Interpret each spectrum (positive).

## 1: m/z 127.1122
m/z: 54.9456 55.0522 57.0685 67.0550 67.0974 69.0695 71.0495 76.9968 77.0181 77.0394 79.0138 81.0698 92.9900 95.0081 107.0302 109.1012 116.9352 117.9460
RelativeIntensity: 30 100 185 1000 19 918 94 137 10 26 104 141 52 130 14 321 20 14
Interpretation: Likely formula C8H14O ([M+H]+, ion C8H15O+). Estimated probability 0.80. RT = 9.5 min.
Candidates for C8H14O [M+H]+, with the chance of each: sulcatone, CC(=O)CCC=C(C)C (0.22) | 5-Octen-2-one, CCC=CCCC(C)=O (0.07) | 3,3-dimethylcyclohexan-1-one, CC1(C)CCCC(=O)C1 (0.04) | 5-Methyl-5-hepten-2-one, CC=C(C)CCC(C)=O (0.03) | other (0.64)
Peaks: 67.0550 C5H7+ | 69.0695 C5H9+ | 71.0495 C4H7O+ | 81.0698 C6H9+ | 109.1012 C8H13+

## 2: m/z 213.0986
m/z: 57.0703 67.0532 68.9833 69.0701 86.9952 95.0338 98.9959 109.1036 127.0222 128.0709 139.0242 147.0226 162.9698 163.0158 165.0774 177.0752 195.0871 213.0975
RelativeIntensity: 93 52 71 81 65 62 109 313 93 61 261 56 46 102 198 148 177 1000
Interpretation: Mass differences fit H2O to 195.0871. No formula scored well. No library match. RT = 9.5 min

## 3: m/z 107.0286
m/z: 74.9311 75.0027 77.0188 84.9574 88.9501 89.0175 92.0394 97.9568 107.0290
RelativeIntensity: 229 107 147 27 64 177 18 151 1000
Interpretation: Mass differences fit H2O to 89.0175, CH2O to 77.0188, CH4O to 75.0027. No formula scored well. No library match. RT = 9.5 min

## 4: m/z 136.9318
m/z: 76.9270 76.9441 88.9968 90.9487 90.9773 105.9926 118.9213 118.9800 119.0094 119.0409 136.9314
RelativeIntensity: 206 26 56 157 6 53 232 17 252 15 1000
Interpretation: Reads as inorganic or metal-containing ion. Estimated probability 0.80. RT = 9.6 min

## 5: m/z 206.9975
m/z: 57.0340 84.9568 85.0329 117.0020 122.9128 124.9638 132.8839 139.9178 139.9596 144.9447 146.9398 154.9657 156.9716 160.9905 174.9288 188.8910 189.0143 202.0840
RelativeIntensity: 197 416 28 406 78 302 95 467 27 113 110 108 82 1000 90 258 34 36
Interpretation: Mass differences fit CH2O2 to 160.9905. No formula scored well. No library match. RT = 9.6 min

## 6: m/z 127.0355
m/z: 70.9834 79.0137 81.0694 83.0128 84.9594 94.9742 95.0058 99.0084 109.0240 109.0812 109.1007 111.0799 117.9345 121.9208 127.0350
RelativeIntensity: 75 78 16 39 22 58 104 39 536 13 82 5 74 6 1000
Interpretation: Likely magnesium adduct ion: MgC3H7N2O2+. This scan alone may not settle the call. Estimated probability 0.56. RT = 9.7 min

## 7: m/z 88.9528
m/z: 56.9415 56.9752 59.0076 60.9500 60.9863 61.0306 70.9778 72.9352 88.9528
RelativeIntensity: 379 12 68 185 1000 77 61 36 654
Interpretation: Reads as inorganic or metal-containing ion. Estimated probability 0.80. RT = 9.8 min

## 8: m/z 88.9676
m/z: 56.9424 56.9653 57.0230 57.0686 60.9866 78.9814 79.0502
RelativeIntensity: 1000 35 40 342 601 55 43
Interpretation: Reads as inorganic or metal-containing ion. Estimated probability 0.80. RT = 9.8 min

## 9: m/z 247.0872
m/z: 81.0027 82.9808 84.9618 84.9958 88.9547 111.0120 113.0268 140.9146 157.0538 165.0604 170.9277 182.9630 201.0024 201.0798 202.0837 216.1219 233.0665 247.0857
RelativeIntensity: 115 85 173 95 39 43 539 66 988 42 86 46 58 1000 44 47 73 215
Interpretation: Likely calcium adduct ion: CaC9H19O5+. Estimated probability 0.79. RT = 9.9 min

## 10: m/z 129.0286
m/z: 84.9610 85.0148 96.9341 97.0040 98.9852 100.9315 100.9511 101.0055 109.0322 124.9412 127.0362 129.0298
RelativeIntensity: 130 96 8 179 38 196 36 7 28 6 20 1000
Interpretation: Reads as inorganic or metal-containing ion. Estimated probability 0.80. RT = 9.9 min

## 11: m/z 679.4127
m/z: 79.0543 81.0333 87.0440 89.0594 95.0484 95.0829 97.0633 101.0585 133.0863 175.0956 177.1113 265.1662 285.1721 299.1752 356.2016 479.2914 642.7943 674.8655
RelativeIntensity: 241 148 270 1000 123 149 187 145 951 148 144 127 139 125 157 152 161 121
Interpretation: Likely HO-PEG15-OH, OCCOCCOCCOCCOCCOCCOCCOCCOCCOCCOCCOCCOCCOCCOCCO (C30H62O16, [M+H]+). Class: Organooxygen compounds. Estimated probability 0.85. RT = 9.9 min.
Candidates for C30H62O16 [M+H]+, with the chance of each: HO-PEG15-OH, OCCOCCOCCOCCOCCOCCOCCOCCOCCOCCOCCOCCOCCOCCOCCO (0.85) | other (0.15)
Peaks: 79.0543 C6H7+ | 81.0333 C5H5O+ | 87.0440 C4H7O2+ | 89.0594 C4H9O2+ from *CCOCCO | 95.0484 C6H7O+ | 133.0863 C6H13O3+ from *CCOCCOCCO | 175.0956 C8H15O4+ | 177.1113 C8H17O4+ from *CCOCCOCCOCCO | 265.1662 C12H25O6+ from *CCOCCOCCOCCOCCOCCO

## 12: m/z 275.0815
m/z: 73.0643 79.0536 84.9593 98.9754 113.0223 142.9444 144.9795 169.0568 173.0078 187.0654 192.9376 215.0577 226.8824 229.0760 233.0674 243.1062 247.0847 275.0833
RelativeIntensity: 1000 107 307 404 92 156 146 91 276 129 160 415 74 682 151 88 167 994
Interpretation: Likely calcium adduct ion: CaC10H19O6+. Estimated probability 0.63. RT = 9.9 min

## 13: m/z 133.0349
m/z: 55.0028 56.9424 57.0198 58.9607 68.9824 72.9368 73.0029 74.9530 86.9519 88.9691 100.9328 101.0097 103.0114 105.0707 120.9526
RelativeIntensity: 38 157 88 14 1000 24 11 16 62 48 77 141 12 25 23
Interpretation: Likely magnesium adduct ion: MgC3H9O4+. Estimated probability 0.74. RT = 10.0 min

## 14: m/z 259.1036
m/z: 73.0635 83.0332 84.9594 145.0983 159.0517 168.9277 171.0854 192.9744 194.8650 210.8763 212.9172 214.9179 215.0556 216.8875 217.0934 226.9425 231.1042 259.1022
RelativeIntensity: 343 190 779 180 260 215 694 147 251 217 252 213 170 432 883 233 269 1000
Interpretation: Mass differences fit C2H2O to 217.0934. No formula scored well. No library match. RT = 10.0 min

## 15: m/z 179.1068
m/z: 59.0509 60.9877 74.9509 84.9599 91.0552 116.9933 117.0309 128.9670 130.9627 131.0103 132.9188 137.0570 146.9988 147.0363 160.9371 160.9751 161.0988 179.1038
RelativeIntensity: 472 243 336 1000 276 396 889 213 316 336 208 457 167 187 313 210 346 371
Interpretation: Likely formula C11H14O2 ([M+H]+, ion C11H15O2+). Much of the strong signal is not assigned to this ion. RT = 10.0 min

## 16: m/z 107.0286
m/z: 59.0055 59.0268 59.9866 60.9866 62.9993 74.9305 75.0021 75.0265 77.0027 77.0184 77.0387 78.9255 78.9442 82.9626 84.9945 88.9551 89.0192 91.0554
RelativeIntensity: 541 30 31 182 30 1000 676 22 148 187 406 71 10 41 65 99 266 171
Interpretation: Mass differences fit CH2O to 77.0184, CH4O to 75.0021, C2H6O to 60.9866. No formula scored well. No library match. RT = 10.1 min

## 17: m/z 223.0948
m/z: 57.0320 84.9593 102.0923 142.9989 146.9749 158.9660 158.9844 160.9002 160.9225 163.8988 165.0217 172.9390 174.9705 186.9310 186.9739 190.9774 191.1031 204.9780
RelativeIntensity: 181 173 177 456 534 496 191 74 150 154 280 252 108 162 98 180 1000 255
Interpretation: Best ion formula, uncertain: C10H16NaO4+. This scan alone may not settle the call. Much of the strong signal is not assigned to this ion. RT = 10.2 min

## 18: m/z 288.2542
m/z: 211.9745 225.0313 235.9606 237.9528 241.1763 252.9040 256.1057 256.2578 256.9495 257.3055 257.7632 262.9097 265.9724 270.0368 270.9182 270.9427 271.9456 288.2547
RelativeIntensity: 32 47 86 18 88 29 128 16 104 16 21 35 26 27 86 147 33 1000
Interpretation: Best ion formula, uncertain: C16H34NO3+. RT = 10.2 min

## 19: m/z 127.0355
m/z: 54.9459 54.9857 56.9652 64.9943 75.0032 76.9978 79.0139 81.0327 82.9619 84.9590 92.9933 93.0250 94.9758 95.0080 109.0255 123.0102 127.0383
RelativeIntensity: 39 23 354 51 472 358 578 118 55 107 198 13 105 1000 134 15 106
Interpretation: Likely magnesium adduct ion: MgC3H7N2O2+. Estimated probability 0.71. RT = 10.2 min

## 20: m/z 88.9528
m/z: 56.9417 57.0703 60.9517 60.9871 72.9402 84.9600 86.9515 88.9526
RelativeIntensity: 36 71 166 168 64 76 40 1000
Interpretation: Reads as inorganic or metal-containing ion. This scan alone may not settle the call. Estimated probability 0.72. RT = 10.3 min

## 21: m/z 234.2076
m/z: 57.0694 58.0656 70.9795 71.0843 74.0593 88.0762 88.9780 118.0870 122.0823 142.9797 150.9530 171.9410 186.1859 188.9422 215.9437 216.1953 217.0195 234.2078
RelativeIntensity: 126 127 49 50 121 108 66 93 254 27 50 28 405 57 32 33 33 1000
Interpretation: Tentatively N,N-bis(2-hydroxyethyl)octan-1-amine oxide, CCCCCCCC[N+]([O-])(CCO)CCO (C12H27NO3, [M+H]+). Estimated probability 0.50. RT = 10.4 min.
Candidates for C12H27NO3 [M+H]+, with the chance of each: N,N-bis(2-hydroxyethyl)octan-1-amine oxide, CCCCCCCC[N+]([O-])(CCO)CCO (0.50) | CCCCC(CC)C[N+]([O-])(CCO)CCO (in silico) (0.03) | other (0.47)
Peaks: 57.0694 C4H9+ | 58.0656 C3H8N+ | 74.0593 C3H8NO+ | 88.0762 C4H10NO+ | 118.0870 C5H12NO2+ | 122.0823 C4H12NO3+ | 186.1859 C11H24NO+ | 216.1953 C12H26NO2+ | 234.2078 precursor

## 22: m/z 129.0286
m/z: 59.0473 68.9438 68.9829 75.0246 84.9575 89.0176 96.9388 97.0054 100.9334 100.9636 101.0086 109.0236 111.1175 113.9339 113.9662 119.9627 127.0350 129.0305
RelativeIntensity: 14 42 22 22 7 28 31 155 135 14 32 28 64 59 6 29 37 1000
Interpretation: Reads as inorganic or metal-containing ion. This scan alone may not settle the call. Estimated probability 0.78. RT = 10.5 min

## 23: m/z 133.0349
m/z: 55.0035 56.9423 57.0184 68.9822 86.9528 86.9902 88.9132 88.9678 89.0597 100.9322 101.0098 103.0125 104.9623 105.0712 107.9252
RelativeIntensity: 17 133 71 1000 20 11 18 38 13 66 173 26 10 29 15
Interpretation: Likely magnesium adduct ion: MgC3H9O4+. Estimated probability 0.74. RT = 10.5 min

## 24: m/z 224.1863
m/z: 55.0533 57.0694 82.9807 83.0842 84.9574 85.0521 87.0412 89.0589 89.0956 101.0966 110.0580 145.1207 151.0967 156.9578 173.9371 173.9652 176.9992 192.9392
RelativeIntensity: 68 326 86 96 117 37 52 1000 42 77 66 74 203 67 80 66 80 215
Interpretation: Tentatively Triethylene glycol monobutyl ether, CCCCOCCOCCOCCO (C10H22O4, [M+NH4]+). Estimated probability 0.56. RT = 10.5 min.
Candidates for C10H22O4 [M+NH4]+, with the chance of each: Triethylene glycol monobutyl ether, CCCCOCCOCCOCCO (0.56) | other (0.44)
Peaks: 55.0533 C4H7+ | 57.0694 C4H9+ | 89.0589 C4H9O2+ | 89.0956 C5H13O+ | 101.0966 C6H13O+ | 151.0967 C6H15O4+

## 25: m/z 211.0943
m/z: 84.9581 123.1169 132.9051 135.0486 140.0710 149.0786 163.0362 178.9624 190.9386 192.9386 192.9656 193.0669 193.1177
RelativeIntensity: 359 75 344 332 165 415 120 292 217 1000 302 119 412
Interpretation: Ion formula C9H16NaO4+; adduct and structure open. Another ion of the same compound would help confirm this. Much of the strong signal is not assigned to this ion. RT = 10.6 min

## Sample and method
Organism: Mus musculus
Acquired on: 6545 Q-TOF LC/MS
Material: bronchoalveolar lavage fluid
Latitude and longitude as deposited: 40.00 N, 83.02 W
Health: ARDS model
Treatment: LPS ARDS plus IL4 engineered EVs
Extract: chloroform-methanol-water (1:3:1)
Dataset: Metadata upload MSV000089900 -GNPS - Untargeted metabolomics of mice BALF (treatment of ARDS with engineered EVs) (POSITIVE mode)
